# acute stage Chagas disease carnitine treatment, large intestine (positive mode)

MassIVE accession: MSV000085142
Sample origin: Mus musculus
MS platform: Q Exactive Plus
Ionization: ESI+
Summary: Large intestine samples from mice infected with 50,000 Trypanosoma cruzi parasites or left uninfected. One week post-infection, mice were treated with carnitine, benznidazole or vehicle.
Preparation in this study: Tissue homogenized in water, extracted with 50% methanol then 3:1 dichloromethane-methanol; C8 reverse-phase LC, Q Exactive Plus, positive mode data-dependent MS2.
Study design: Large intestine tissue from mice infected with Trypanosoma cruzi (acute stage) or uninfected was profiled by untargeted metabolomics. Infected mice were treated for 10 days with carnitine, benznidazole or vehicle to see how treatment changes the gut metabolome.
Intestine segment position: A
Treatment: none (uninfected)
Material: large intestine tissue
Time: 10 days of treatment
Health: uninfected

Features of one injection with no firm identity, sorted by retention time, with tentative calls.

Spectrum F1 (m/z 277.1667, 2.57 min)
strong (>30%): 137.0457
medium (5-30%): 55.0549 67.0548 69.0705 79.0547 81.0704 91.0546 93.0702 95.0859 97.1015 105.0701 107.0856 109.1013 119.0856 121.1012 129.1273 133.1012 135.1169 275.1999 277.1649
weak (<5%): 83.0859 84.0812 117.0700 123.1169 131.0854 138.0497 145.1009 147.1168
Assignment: By mass alone: 135.1169 C10H15+, 133.1012 C10H13+, 121.1012 C9H13+, 119.0856 C9H11+, 109.1013 C8H13+, 107.0856 C8H11+, 105.0701 C8H9+, 97.1015 C7H13+, 95.0859 C7H11+, 93.0702 C7H9+, 91.0546 C7H7+, 81.0704 C6H9+, 79.0547 C6H7+, 69.0705 C5H9+, 67.0548 C5H7+, 55.0549 C4H7+. Candidate ion formulas, none certain: C14H21N4O2+ (92% of fragment height).

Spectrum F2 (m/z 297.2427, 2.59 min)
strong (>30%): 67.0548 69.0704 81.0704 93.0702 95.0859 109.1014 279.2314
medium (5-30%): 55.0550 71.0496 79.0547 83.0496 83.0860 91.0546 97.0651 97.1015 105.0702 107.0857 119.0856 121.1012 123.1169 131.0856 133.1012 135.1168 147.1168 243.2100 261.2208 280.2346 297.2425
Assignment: Tentatively the lipid FA 18:1;O2 (C18H34O4, [M+H-H2O]+). (p = 0.55).
Peak assignments: 297.2425: C18H33O3+ precursor; 279.2314: C18H31O2+; 261.2208: C18H29O+; 243.2100: C18H27+; 147.1168: C11H15+; 135.1168: C10H15+; 133.1012: C10H13+; 131.0856: C10H11+; 123.1169: C9H15+; 121.1012: C9H13+; 119.0856: C9H11+; 109.1014: C8H13+; 107.0857: C8H11+; 105.0702: C8H9+; 97.1015: C7H13+; 97.0651: C6H9O+; 95.0859: C7H11+; 93.0702: C7H9+; 91.0546: C7H7+; 83.0860: C6H11+; 83.0496: C5H7O+; 81.0704: C6H9+; 79.0547: C6H7+; 71.0496: C4H7O+; 69.0704: C5H9+; 67.0548: C5H7+; 55.0550: C4H7+

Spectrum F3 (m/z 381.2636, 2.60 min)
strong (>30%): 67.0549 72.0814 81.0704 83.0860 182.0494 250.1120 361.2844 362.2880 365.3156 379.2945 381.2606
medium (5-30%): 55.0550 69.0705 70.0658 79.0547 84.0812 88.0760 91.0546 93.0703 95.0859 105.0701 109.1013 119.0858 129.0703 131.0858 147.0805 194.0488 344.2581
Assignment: By mass alone: 131.0858 C10H11+, 129.0703 C10H9+, 119.0858 C9H11+, 109.1013 C8H13+, 105.0701 C8H9+, 95.0859 C7H11+, 93.0703 C7H9+, 91.0546 C7H7+, 88.0760 C4H10NO+, 84.0812 C5H10N+, 83.0860 C6H11+, 81.0704 C6H9+, 79.0547 C6H7+, 72.0814 C4H10N+, 70.0658 C4H8N+, 69.0705 C5H9+, 67.0549 C5H7+, 55.0550 C4H7+. Possible markers: 91.0546 (benzyl or tropylium), 84.0812 (lysine or pipecolate immonium), 70.0658 (proline immonium).

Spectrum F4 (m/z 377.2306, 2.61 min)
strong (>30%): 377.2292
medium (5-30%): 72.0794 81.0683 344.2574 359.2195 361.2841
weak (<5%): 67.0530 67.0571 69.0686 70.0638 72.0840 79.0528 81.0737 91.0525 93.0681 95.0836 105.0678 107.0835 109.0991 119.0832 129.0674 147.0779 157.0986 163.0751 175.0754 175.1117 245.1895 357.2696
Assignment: Likely formula C20H34O5 ([M+Na]+, ion C20H34NaO5+).

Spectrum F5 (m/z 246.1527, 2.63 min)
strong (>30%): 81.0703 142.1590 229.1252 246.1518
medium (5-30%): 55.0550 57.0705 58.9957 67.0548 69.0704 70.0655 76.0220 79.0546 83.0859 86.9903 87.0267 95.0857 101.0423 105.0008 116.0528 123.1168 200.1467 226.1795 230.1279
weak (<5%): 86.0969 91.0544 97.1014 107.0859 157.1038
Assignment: [M+H]+ of C12H23NO2S; best candidate, uncertain: 2-octyl-1,3-thiazolidine-4-carboxylic acid, CCCCCCCCC1NC(C(=O)O)CS1. (p = 0.69).
Peak assignments: 246.1518: C12H24NO2S+ precursor; 229.1252: C12H21O2S+; 200.1467: C11H22NS+; 142.1590: C9H20N+; 123.1168: C9H15+; 116.0528: C5H10NS+; 107.0859: C8H11+; 105.0008: C3H5O2S+; 101.0423: C5H9S+; 97.1014: C7H13+; 95.0857: C7H11+; 91.0544: C7H7+; 87.0267: C4H7S+; 86.9903: C3H3OS+; 86.0969: C5H12N+; 83.0859: C6H11+; 81.0703: C6H9+; 79.0546: C6H7+; 76.0220: C2H6NS+; 70.0655: C4H8N+; 69.0704: C5H9+; 67.0548: C5H7+; 58.9957: C2H3S+; 57.0705: C4H9+; 55.0550: C4H7+
Chance of each structure for C12H23NO2S [M+H]+: 2-octyl-1,3-thiazolidine-4-carboxylic acid, CCCCCCCCC1NC(C(=O)O)CS1 0.69; none of these 0.31

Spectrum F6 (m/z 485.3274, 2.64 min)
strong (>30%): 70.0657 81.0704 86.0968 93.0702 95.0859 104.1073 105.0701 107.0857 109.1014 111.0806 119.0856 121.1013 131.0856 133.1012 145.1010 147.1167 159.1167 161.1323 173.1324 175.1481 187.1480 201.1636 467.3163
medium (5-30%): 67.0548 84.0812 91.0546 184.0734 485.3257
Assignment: Neutral losses: H2O to 467.3163. By mass alone: 173.1324 C13H17+, 161.1323 C12H17+, 159.1167 C12H15+, 147.1167 C11H15+, 145.1010 C11H13+, 133.1012 C10H13+, 131.0856 C10H11+, 121.1013 C9H13+, 119.0856 C9H11+, 109.1014 C8H13+, 107.0857 C8H11+, 105.0701 C8H9+, 104.1073 C5H14NO+, 95.0859 C7H11+, 93.0702 C7H9+, 91.0546 C7H7+, 86.0968 C5H12N+, 84.0812 C5H10N+, 81.0704 C6H9+, 70.0657 C4H8N+, 67.0548 C5H7+. Possible markers: 104.1073 (choline), 91.0546 (benzyl or tropylium), 84.0812 (lysine or pipecolate immonium). Candidate ion formulas, none certain: C31H41N4O+ (100% of fragment height).

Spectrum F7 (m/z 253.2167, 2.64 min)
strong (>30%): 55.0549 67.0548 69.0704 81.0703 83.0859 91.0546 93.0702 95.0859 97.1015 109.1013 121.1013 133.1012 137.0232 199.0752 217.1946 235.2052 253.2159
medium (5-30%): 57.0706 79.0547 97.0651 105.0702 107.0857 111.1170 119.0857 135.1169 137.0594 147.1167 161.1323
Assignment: By mass alone: 135.1169 C10H15+, 121.1013 C9H13+, 111.1170 C8H15+, 109.1013 C8H13+, 107.0857 C8H11+, 97.1015 C7H13+, 97.0651 C6H9O+, 95.0859 C7H11+, 93.0702 C7H9+, 83.0859 C6H11+, 81.0703 C6H9+, 79.0547 C6H7+, 69.0704 C5H9+, 67.0548 C5H7+, 57.0706 C4H9+, 55.0549 C4H7+.

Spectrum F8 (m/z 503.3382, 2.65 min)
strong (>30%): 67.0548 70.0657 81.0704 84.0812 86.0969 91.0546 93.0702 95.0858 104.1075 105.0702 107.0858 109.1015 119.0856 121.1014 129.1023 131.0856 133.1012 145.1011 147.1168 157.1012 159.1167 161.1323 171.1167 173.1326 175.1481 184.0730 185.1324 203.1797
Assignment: By mass alone: 173.1326 C13H17+, 171.1167 C13H15+, 161.1323 C12H17+, 159.1167 C12H15+, 157.1012 C12H13+, 147.1168 C11H15+, 145.1011 C11H13+, 133.1012 C10H13+, 131.0856 C10H11+, 121.1014 C9H13+, 119.0856 C9H11+, 109.1015 C8H13+, 107.0858 C8H11+, 105.0702 C8H9+, 104.1075 C5H14NO+, 95.0858 C7H11+, 93.0702 C7H9+, 91.0546 C7H7+, 86.0969 C5H12N+, 84.0812 C5H10N+, 81.0704 C6H9+, 70.0657 C4H8N+, 67.0548 C5H7+. Possible markers: 104.1075 (choline), 91.0546 (benzyl or tropylium), 84.0812 (lysine or pipecolate immonium). Candidate ion formulas, none certain: C31H43N4O2+ (100% of fragment height).

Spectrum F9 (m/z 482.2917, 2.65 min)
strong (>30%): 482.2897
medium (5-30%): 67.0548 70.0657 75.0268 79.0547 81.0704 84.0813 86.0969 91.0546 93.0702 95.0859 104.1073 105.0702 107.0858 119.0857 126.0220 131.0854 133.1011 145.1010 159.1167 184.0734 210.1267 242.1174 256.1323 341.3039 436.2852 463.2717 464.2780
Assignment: Neutral losses: CH2O2 to 436.2852. By mass alone: 159.1167 C12H15+, 145.1010 C11H13+, 133.1011 C10H13+, 131.0854 C10H11+, 119.0857 C9H11+, 107.0858 C8H11+, 105.0702 C8H9+, 104.1073 C5H14NO+, 95.0859 C7H11+, 93.0702 C7H9+, 91.0546 C7H7+, 86.0969 C5H12N+, 84.0813 C5H10N+, 81.0704 C6H9+, 79.0547 C6H7+, 70.0657 C4H8N+, 67.0548 C5H7+. Possible markers: 104.1073 (choline), 91.0546 (benzyl or tropylium), 84.0813 (lysine or pipecolate immonium). Candidate ion formulas, none certain: C26H44NO5S+ (90% of fragment height). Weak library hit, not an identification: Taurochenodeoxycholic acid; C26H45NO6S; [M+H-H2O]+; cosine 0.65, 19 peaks.

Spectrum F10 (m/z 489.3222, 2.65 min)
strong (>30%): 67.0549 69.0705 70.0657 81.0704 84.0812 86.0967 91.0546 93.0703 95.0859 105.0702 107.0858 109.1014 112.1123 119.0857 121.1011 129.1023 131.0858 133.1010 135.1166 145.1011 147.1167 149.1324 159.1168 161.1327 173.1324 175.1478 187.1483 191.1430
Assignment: By mass alone: 173.1324 C13H17+, 161.1327 C12H17+, 159.1168 C12H15+, 149.1324 C11H17+, 147.1167 C11H15+, 145.1011 C11H13+, 135.1166 C10H15+, 133.1010 C10H13+, 131.0858 C10H11+, 121.1011 C9H13+, 119.0857 C9H11+, 112.1123 C7H14N+, 109.1014 C8H13+, 107.0858 C8H11+, 105.0702 C8H9+, 95.0859 C7H11+, 93.0703 C7H9+, 91.0546 C7H7+, 86.0967 C5H12N+, 84.0812 C5H10N+, 81.0704 C6H9+, 70.0657 C4H8N+, 69.0705 C5H9+, 67.0549 C5H7+. Possible markers: 91.0546 (benzyl or tropylium), 86.0967 (leucine or isoleucine immonium), 84.0812 (lysine or pipecolate immonium). Candidate ion formulas, none certain: C30H41N4O2+ (100% of fragment height).

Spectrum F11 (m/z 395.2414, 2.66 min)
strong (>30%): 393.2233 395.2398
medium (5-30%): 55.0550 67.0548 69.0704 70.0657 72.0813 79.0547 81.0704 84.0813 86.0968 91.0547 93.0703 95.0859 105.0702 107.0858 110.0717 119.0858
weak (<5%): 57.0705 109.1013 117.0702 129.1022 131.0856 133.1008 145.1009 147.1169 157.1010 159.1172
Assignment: By mass alone: 159.1172 C12H15+, 157.1010 C12H13+, 147.1169 C11H15+, 145.1009 C11H13+, 133.1008 C10H13+, 131.0856 C10H11+, 119.0858 C9H11+, 117.0702 C9H9+, 109.1013 C8H13+, 107.0858 C8H11+, 105.0702 C8H9+, 95.0859 C7H11+, 93.0703 C7H9+, 91.0547 C7H7+, 86.0968 C5H12N+, 84.0813 C5H10N+, 81.0704 C6H9+, 79.0547 C6H7+, 72.0813 C4H10N+, 70.0657 C4H8N+, 69.0704 C5H9+, 67.0548 C5H7+, 57.0705 C4H9+, 55.0550 C4H7+. Possible markers: 91.0547 (benzyl or tropylium), 86.0968 (leucine or isoleucine immonium), 84.0813 (lysine or pipecolate immonium).

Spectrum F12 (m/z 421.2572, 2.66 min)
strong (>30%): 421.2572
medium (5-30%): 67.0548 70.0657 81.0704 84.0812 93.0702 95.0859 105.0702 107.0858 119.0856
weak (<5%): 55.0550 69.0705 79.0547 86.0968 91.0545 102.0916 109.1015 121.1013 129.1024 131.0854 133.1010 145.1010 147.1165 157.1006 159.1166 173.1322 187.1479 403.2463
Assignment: Neutral losses: H2O to 403.2463. By mass alone: 173.1322 C13H17+, 159.1166 C12H15+, 147.1165 C11H15+, 145.1010 C11H13+, 133.1010 C10H13+, 131.0854 C10H11+, 121.1013 C9H13+, 119.0856 C9H11+, 109.1015 C8H13+, 107.0858 C8H11+, 105.0702 C8H9+, 102.0916 C5H12NO+, 95.0859 C7H11+, 93.0702 C7H9+, 91.0545 C7H7+, 86.0968 C5H12N+, 84.0812 C5H10N+, 81.0704 C6H9+, 79.0547 C6H7+, 70.0657 C4H8N+, 69.0705 C5H9+, 67.0548 C5H7+, 55.0550 C4H7+. Possible markers: 91.0545 (benzyl or tropylium), 86.0968 (leucine or isoleucine immonium), 84.0812 (lysine or pipecolate immonium).

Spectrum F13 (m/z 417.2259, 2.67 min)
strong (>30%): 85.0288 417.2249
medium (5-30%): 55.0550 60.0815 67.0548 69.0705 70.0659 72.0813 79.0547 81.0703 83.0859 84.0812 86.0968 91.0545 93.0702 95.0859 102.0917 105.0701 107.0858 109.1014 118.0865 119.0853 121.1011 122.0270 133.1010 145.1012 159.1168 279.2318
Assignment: By mass alone: 159.1168 C12H15+, 145.1012 C11H13+, 133.1010 C10H13+, 121.1011 C9H13+, 119.0853 C9H11+, 118.0865 C5H12NO2+, 109.1014 C8H13+, 107.0858 C8H11+, 105.0701 C8H9+, 102.0917 C5H12NO+, 95.0859 C7H11+, 93.0702 C7H9+, 91.0545 C7H7+, 86.0968 C5H12N+, 85.0288 C4H5O2+, 84.0812 C5H10N+, 83.0859 C6H11+, 81.0703 C6H9+, 79.0547 C6H7+, 72.0813 C4H10N+, 70.0659 C4H8N+, 69.0705 C5H9+, 67.0548 C5H7+, 60.0815 C3H10N+, 55.0550 C4H7+. Possible markers: 91.0545 (benzyl or tropylium), 86.0968 (leucine or isoleucine immonium), 85.0288 (the acylcarnitine marker).

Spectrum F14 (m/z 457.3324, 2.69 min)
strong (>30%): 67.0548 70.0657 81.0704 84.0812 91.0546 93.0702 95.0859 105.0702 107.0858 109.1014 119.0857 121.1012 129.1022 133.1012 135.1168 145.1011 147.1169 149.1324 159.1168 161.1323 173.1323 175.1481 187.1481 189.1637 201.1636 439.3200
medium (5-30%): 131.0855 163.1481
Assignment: By mass alone: 173.1323 C13H17+, 163.1481 C12H19+, 161.1323 C12H17+, 159.1168 C12H15+, 149.1324 C11H17+, 147.1169 C11H15+, 145.1011 C11H13+, 135.1168 C10H15+, 133.1012 C10H13+, 131.0855 C10H11+, 121.1012 C9H13+, 119.0857 C9H11+, 109.1014 C8H13+, 107.0858 C8H11+, 105.0702 C8H9+, 95.0859 C7H11+, 93.0702 C7H9+, 91.0546 C7H7+, 84.0812 C5H10N+, 81.0704 C6H9+, 70.0657 C4H8N+, 67.0548 C5H7+. Possible markers: 91.0546 (benzyl or tropylium), 84.0812 (lysine or pipecolate immonium), 70.0657 (proline immonium). Candidate ion formulas, none certain: C30H41N4+ (92% of fragment height).

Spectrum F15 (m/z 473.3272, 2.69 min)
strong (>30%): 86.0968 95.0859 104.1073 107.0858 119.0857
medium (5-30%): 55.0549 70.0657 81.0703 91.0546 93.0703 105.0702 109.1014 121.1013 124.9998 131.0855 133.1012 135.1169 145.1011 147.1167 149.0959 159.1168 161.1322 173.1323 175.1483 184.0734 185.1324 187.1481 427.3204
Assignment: By mass alone: 173.1323 C13H17+, 161.1322 C12H17+, 159.1168 C12H15+, 147.1167 C11H15+, 145.1011 C11H13+, 135.1169 C10H15+, 133.1012 C10H13+, 131.0855 C10H11+, 121.1013 C9H13+, 119.0857 C9H11+, 109.1014 C8H13+, 107.0858 C8H11+, 105.0702 C8H9+, 104.1073 C5H14NO+, 95.0859 C7H11+, 93.0703 C7H9+, 91.0546 C7H7+, 86.0968 C5H12N+, 81.0703 C6H9+, 70.0657 C4H8N+, 55.0549 C4H7+. Possible markers: 104.1073 (choline). Candidate ion formulas, none certain: C30H41N4O+ (96% of fragment height).

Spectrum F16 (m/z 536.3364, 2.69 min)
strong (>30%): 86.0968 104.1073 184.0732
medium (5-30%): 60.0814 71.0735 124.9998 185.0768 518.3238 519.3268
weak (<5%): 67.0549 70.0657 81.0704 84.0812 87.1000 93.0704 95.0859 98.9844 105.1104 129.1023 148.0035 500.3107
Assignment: Likely formula C26H50NO8P ([M+H]+, ion C26H51NO8P+). (p = 0.97).
Peak assignments: 518.3238: C26H49NO7P+; 184.0732: C5H15NO4P+; 124.9998: C2H6O4P+; 104.1073: C5H14NO+; 86.0968: C5H12N+; 70.0657: C4H8N+; 60.0814: C3H10N+

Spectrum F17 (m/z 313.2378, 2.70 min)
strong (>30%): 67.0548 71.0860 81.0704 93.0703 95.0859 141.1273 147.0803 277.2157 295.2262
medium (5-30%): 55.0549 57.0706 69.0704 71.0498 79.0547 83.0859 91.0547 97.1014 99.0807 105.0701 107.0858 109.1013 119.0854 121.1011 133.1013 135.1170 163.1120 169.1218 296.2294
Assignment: By mass alone: 135.1170 C10H15+, 121.1011 C9H13+, 109.1013 C8H13+, 107.0858 C8H11+, 105.0701 C8H9+, 99.0807 C6H11O+, 97.1014 C7H13+, 95.0859 C7H11+, 93.0703 C7H9+, 91.0547 C7H7+, 83.0859 C6H11+, 81.0704 C6H9+, 79.0547 C6H7+, 71.0860 C5H11+, 71.0498 C4H7O+, 69.0704 C5H9+, 67.0548 C5H7+, 57.0706 C4H9+, 55.0549 C4H7+. Possible markers: 91.0547 (benzyl or tropylium).

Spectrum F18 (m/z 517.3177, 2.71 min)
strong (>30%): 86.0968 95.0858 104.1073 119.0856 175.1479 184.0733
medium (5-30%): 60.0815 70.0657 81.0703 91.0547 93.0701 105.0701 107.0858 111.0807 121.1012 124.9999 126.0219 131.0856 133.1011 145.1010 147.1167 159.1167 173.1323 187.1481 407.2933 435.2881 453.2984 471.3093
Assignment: By mass alone: 173.1323 C13H17+, 159.1167 C12H15+, 147.1167 C11H15+, 145.1010 C11H13+, 133.1011 C10H13+, 131.0856 C10H11+, 121.1012 C9H13+, 119.0856 C9H11+, 111.0807 C7H11O+, 107.0858 C8H11+, 105.0701 C8H9+, 104.1073 C5H14NO+, 95.0858 C7H11+, 93.0701 C7H9+, 91.0547 C7H7+, 86.0968 C5H12N+, 81.0703 C6H9+, 70.0657 C4H8N+, 60.0815 C3H10N+. Possible markers: 104.1073 (choline).

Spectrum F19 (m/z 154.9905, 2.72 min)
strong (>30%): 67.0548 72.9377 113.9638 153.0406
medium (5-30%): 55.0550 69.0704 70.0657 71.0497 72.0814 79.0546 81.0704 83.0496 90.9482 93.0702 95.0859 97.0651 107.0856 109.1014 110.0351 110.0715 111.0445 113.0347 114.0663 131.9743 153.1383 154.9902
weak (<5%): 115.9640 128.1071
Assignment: Probably not a sample metabolite as such: iron adduct ion, FeC4H7N2O+. (p = 0.94)
